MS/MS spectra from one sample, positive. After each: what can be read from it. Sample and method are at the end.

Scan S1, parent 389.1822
84.081 | 2% = C5H10N+; 86.097 | 2% = C5H12N+; 123.067 | 2% = C5H7N4+
230.115 | 1%; 261.098 | 1% = C12H13N4O3+; 291.147 | 4% = C16H21NO4+•
310.141 | 4% = C17H18N4O2+•; 313.128 | 2% = C16H17N4O3+ (loss of C3H8O2); 325.130 | 3%
327.145 | 3% = C17H19N4O3+ (loss of C2H6O2); 328.154 | 5%; 329.158 | 2%
331.141 | 3% = C16H19N4O4+ (loss of C3H6O); 341.125 | 10% = C17H17N4O4+ (loss of C2H8O); 342.126 | 2%
343.140 | 7% = C17H19N4O4+ (loss of C2H6O); 345.155 | 9% = C17H21N4O4+ (loss of C2H4O); 346.156 | 1%
355.141 | 6% = C18H19N4O4+ (loss of CH6O); 356.141 | 2%; 359.135 | 12% = C17H19N4O5+ (loss of C2H6)
360.141 | 3%; 371.172 | 13% = C19H23N4O4+ (loss of H2O); 372.174 | 3%
373.152 | 8% = C18H21N4O5+ (loss of CH4); 389.182 | 100% = precursor
Result: Ion formula probably C19H25N4O5+. RT = 258 s

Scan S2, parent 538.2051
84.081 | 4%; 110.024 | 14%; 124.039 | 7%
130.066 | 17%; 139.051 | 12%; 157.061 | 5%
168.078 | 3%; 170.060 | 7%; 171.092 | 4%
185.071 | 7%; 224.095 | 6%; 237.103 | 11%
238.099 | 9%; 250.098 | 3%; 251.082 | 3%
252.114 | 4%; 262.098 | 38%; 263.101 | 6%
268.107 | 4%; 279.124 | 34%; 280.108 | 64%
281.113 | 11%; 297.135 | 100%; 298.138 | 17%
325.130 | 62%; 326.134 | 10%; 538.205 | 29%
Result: Fragments with one fitting formula: 157.061 C6H9N2O3+, 124.039 C6H6NO2+, 110.024 C5H4NO2+. No formula scored well. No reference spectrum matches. RT = 291 s

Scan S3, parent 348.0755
88.076 | 4%; 123.026 | 3%; 124.033 | 2%
138.049 | 2%; 151.021 | 2%; 171.030 | 5% = C8H11S2+
181.031 | 1%; 184.001 | 3%; 185.008 | 2%
199.025 | 42% = C9H11OS2+; 200.028 | 5%; 201.020 | 2%
211.996 | 29% = C9H8O2S2+•; 213.002 | 8%; 214.011 | 5%
217.989 | 2%; 227.020 | 23% = C10H11O2S2+; 228.023 | 3%
229.016 | 1%; 230.960 | 4%; 233.012 | 2%
245.984 | 20% = C9H10O2S3+•; 246.987 | 2%; 247.979 | 2%
261.007 | 100% = C10H13O2S3+ (loss of C4H9NO); 262.011 | 11%; 263.004 | 8%
348.076 | 17% = precursor
Result: Ion formula probably C14H22NO3S3+. RT = 301 s

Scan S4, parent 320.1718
69.069 | 1%; 83.059 | 1%; 119.035 | 1%
136.062 | 100% = C5H6N5+; 137.064 | 8%; 148.062 | 48% = C6H6N5+
149.064 | 5%; 204.124 | 63% = C10H14N5+; 205.126 | 8%
303.025 | 1%; 320.172 | 26% = precursor
Result: Ion C15H22N5O3+, likely [M+H]+ of C15H21N5O3; structure open. RT = 310 s.
Candidates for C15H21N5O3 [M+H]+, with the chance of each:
  CC(C)=CCNc1ncnc2c1ncn2C1CC(O)C(CO)O1, p=30%
  5  -Deoxy-deoxyzeatin riboside, CC(C)=CCNc1ncnc2c1ncn2C1OC(C)C(O)C1O, p=4%
  not listed, p=66%

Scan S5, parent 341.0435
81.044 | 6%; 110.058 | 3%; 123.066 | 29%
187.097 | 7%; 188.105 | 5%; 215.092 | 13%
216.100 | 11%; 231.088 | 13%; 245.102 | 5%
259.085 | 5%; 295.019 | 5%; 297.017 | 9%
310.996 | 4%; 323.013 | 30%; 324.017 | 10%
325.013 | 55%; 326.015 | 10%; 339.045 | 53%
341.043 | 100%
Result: Fragments with one fitting formula: 123.066 C5H7N4+, 81.044 C4H5N2+. No formula scored well. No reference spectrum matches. RT = 310 s

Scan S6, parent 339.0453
81.045 | 3% = C4H5N2+; 93.033 | 3% = C6H5O+; 110.059 | 5%
123.066 | 49% = C5H7N4+ (piece *Cc1cnc(N)nc1N); 136.039 | 3% = C7H6NO2+; 187.098 | 7% = C10H11N4+
188.106 | 5% = C12H14NO+; 215.093 | 13% = C11H11N4O+; 216.100 | 14% = C11H12N4O+•
231.088 | 19% = C11H11N4O2+; 244.096 | 4%; 245.103 | 6% = C12H13N4O2+ (loss of CH3Br)
259.084 | 7%; 295.019 | 8% = C11H12BrN4O+ (loss of C2H4O); 297.017 | 6%
308.999 | 4% = C11H10BrN4O2+ (loss of C2H6); 323.015 | 67% = C12H12BrN4O2+ (loss of CH4); 324.019 | 14%
325.012 | 38%; 326.017 | 7%; 339.045 | 100% = precursor
Result: Likely Brodimoprim, COc1cc(Cc2cnc(N)nc2N)cc(OC)c1Br (C13H15BrN4O2, [M+H]+). Likely class: Phenol ethers. RT = 311 s.
Candidates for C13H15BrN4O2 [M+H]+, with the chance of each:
  Brodimoprim, COc1cc(Cc2cnc(N)nc2N)cc(OC)c1Br, p=78%
  COc1cc(Cc2cnc(N)nc2N)cc(Br)c1OC, p=12%
  not listed, p=10%

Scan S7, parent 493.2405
86.096 | 3%; 96.008 | 15% = C4H2NO2+; 98.097 | 4% = C6H12N+
113.035 | 12% = C4H5N2O2+; 122.023 | 4%; 125.035 | 45% = C5H5N2O2+
126.038 | 3%; 139.050 | 7% = C6H7N2O2+; 140.035 | 2%
151.051 | 5% = C7H7N2O2+; 164.058 | 2%; 165.065 | 4%
167.081 | 3%; 179.082 | 2%; 181.097 | 57% = C9H13N2O2+
182.100 | 5%; 196.108 | 13% = C9H14N3O2+; 207.113 | 100% = C11H15N2O2+
208.116 | 13%; 224.139 | 81% = C11H18N3O2+; 225.143 | 9%
242.113 | 5% = C10H16N3O4+; 252.134 | 53% = C12H18N3O3+; 253.138 | 7%
447.235 | 5% = C21H31N6O5+ (loss of CH2O2); 450.197 | 2%; 475.229 | 4%
493.240 | 32% = precursor
Result: Ion formula probably C22H33N6O7+. RT = 318 s

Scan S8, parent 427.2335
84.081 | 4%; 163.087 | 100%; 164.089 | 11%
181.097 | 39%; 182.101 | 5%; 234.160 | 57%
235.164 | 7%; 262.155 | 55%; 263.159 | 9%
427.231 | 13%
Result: Formula candidates: C23H31N4O4+, score 0.11. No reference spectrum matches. RT = 333 s

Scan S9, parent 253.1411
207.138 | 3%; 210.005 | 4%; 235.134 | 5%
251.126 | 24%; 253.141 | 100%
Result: The ion is C12H22NaO4+. RT = 339 s

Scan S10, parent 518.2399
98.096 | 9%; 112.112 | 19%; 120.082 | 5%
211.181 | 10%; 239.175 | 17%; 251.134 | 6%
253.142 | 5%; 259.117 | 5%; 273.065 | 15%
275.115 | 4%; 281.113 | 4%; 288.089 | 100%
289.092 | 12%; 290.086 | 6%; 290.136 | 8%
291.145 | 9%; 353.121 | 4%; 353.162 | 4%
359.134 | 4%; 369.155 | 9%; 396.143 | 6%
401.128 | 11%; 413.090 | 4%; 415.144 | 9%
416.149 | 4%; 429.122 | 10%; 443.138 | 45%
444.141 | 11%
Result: Fragments with one fitting formula: 112.112 C7H14N+, 98.096 C6H12N+. No formula scored well. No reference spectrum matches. RT = 346 s

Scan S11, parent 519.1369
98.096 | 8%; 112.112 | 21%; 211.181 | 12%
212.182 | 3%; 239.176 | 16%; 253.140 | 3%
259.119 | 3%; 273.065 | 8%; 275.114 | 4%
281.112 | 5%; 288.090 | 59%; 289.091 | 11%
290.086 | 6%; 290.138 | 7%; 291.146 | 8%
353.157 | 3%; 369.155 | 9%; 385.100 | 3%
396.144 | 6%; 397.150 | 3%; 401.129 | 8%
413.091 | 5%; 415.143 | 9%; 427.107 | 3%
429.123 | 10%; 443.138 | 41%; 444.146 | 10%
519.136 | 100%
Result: Fragments with one fitting formula: 112.112 C7H14N+, 98.096 C6H12N+. No formula scored well. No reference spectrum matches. RT = 347 s

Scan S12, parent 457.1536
84.081 | 3% = C5H10N+; 86.097 | 7% = C5H12N+; 142.159 | 4%
181.086 | 20% = C10H13O3+; 183.140 | 5%; 208.054 | 5% = C9H10N3OS+
211.133 | 15% = C12H19O3+; 213.149 | 8%; 232.097 | 3% = C13H14NO3+
245.185 | 4%; 261.080 | 7% = C12H13N4OS+; 268.226 | 5%
271.065 | 55% = C13H11N4OS+; 272.067 | 7%; 335.152 | 8% = C21H21NO3+•
399.112 | 9% = C19H19N4O4S+ (loss of C3H6O); 413.128 | 7% = C20H21N4O4S+ (loss of C2H4O); 429.160 | 12% = C21H25N4O4S+ (loss of CO)
430.160 | 4%; 457.153 | 100% = precursor
Result: Ion C22H25N4O5S+, likely [M+H]+ of C22H24N4O5S; structure open. RT = 349 s

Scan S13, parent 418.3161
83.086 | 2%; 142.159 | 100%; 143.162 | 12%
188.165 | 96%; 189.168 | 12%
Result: Formula candidates: C22H44NO6+, score 0.67. Under C22H44NO6+: fragment formulas: 188.165 C10H22NO2+, 142.159 C9H20N+. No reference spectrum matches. RT = 351 s

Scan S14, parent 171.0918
91.054 | 6% = C7H7+ benzyl/tropylium; 93.045 | 15% = C5H5N2+ (piece *Cc1cnccn1); 94.052 | 2% = C5H6N2+•
103.054 | 2% = C8H7+ (loss of C3H4N2); 111.055 | 1%; 115.054 | 14% = C9H7+ (loss of C2H4N2)
116.054 | 2%; 117.070 | 2% = C9H9+ (loss of C2H2N2); 118.067 | 2%
127.053 | 1% = C10H7+ (loss of CH4N2); 128.050 | 1% = C9H6N+ (loss of C2H5N); 130.066 | 3% = C9H8N+ (loss of C2H3N)
143.072 | 3% = C10H9N+•; 144.081 | 5% = C10H10N+ (loss of HCN); 154.066 | 3%
155.061 | 1% = C10H7N2+ (loss of CH4); 156.067 | 4% = C10H8N2+•; 169.075 | 8%
171.091 | 100% = precursor
Result: Likely 2-benzylpyrazine, c1ccc(Cc2cnccn2)cc1 (C11H10N2, [M+H]+). Likely class: Diazines. RT = 373 s.
Candidates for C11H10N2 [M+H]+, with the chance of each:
  2-benzylpyrazine, c1ccc(Cc2cnccn2)cc1, p=75%
  not listed, p=25%

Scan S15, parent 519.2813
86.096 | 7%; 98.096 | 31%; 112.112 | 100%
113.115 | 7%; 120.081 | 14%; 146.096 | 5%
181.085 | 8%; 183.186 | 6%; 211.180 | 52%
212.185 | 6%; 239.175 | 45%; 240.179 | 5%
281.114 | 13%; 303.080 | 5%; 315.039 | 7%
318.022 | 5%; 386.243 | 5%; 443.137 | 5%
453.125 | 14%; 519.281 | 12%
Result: Fragments with one fitting formula: 120.081 C8H10N+, 112.112 C7H14N+, 98.096 C6H12N+, 86.096 C5H12N+. Formula candidates: C26H39N4O7+, score 0.26. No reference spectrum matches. RT = 383 s

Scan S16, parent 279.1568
81.069 | 8%; 195.063 | 58% = C8H12NaO4+ (loss of C6H12); 261.145 | 13% = C14H22NaO3+ (loss of H2O)
277.141 | 30%; 277.177 | 31%; 279.157 | 100% = precursor
Result: Ion formula probably C14H24NaO4+. RT = 402 s

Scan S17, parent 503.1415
181.086 | 26% = C10H13O3+; 182.090 | 3%; 232.097 | 5% = C13H14NO3+
254.042 | 5% = C10H12N3OS2+; 291.146 | 5% = C14H19N4O3+; 302.030 | 6% = C15H12NO2S2+
307.069 | 11% = C13H15N4OS2+; 317.053 | 52% = C14H13N4OS2+; 318.056 | 8%
319.050 | 3% = C13H11N4O4S+; 381.139 | 15% = C20H21N4O2S+; 382.142 | 3%
397.133 | 3% = C20H21N4O3S+; 413.128 | 3% = C20H21N4O4S+ (loss of C3H6OS); 417.106 | 2%
427.144 | 15% = C21H23N4O4S+ (loss of C2H4OS); 428.150 | 8%; 429.153 | 2%
441.107 | 3%; 445.101 | 11% = C20H21N4O4S2+ (loss of C3H6O); 446.105 | 3%
459.116 | 9% = C21H23N4O4S2+ (loss of C2H4O); 460.121 | 4%; 475.148 | 24% = C22H27N4O4S2+ (loss of CO)
476.150 | 6%; 477.146 | 2%; 485.132 | 4% = C23H25N4O4S2+ (loss of H2O)
503.142 | 100% = precursor
Result: Ion C23H27N4O5S2+, likely [M+H]+ of C23H26N4O5S2; structure open. RT = 403 s

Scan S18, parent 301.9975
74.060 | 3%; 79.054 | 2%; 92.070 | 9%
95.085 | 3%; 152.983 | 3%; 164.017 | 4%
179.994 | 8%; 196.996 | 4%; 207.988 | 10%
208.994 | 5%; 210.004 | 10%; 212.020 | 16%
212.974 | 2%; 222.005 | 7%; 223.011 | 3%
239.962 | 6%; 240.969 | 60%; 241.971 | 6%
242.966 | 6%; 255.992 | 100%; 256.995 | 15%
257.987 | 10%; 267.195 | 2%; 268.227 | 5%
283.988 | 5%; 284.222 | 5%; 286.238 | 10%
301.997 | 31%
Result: Reads as metal adduct ion. RT = 411 s

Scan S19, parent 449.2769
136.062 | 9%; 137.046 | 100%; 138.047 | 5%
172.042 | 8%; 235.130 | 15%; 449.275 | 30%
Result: Fragments with one fitting formula: 137.046 C5H5N4O+, 136.062 C5H6N5+. No formula scored well. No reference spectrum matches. RT = 418 s

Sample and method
Organism: Burkholderia cenocepacia
Instrument: impact II
Run details: strain: K56-2; method: positive mode, impact II; genotype: hmgA mutant (pyomelanin-producing); medium: synthetic CF sputum medium (SCFM2)
Title: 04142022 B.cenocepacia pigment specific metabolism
